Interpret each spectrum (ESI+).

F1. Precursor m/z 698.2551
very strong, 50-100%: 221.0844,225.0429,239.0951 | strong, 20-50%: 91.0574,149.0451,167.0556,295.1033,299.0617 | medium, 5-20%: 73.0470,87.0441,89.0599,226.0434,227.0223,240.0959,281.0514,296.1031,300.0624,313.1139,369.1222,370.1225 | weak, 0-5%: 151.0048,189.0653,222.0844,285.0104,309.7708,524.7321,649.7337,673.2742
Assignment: Likely siloxane background ion. tR 432 s.

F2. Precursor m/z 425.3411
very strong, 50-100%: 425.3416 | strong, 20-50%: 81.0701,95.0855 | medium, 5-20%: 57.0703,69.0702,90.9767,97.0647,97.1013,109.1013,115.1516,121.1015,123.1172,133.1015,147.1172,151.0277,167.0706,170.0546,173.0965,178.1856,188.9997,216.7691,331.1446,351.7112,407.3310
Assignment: Ion formula probably C29H45O2+. tR 439 s.
Peak assignments: 425.3416 = C29H45O2+ precursor; 407.3310 = C29H43O+ (H2O lost); 173.0965 = C12H13O+; 147.1172 = C11H15+; 133.1015 = C10H13+; 123.1172 = C9H15+; 121.1015 = C9H13+; 109.1013 = C8H13+; 97.1013 = C7H13+; 97.0647 = C6H9O+; 95.0855 = C7H11+; 81.0701 = C6H9+; 69.0702 = C5H9+; 57.0703 = C4H9+
Possible structures for C29H44O2 [M+H]+ (probability): CC(C)=CCC(=O)C(C)C1CCC2C3CC=C4C(C)(CCC(O)C45CC5)C3CCC12C (0.13); C#CC(=O)OC1CCC2(C)C(=CCC3C2CCC2(C)C(CCCCC(C)C)CCC32)C1 (0.06); CC(C)=CCC(=O)C(C)C1CCC2C3CC=C4C(C)(C)C(=O)CCC4(C)C3CCC12C (0.06); CC(=O)OC1=CC2=CC=C3C(CCC4(C)C3CCC4C(C)CCCC(C)C)C2(C)CC1 (0.05); CCOC1=CC2(C)C(=CC1=O)C=CC1C2CCC2(C)C(C(C)CCCC(C)C)CCC12 (0.04); not listed (0.66)

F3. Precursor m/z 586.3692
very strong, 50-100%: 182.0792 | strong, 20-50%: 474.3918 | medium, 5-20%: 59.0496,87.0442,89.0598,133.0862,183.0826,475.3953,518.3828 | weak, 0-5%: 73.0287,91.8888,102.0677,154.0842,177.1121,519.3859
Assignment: Small ions: 133.0862 C6H13O3+, 89.0598 C4H9O2+, 87.0442 C4H7O2+, 59.0496 C3H7O+. tR 442 s.

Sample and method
Sample origin: Homo sapiens
Acquired on: Q Exactive
Study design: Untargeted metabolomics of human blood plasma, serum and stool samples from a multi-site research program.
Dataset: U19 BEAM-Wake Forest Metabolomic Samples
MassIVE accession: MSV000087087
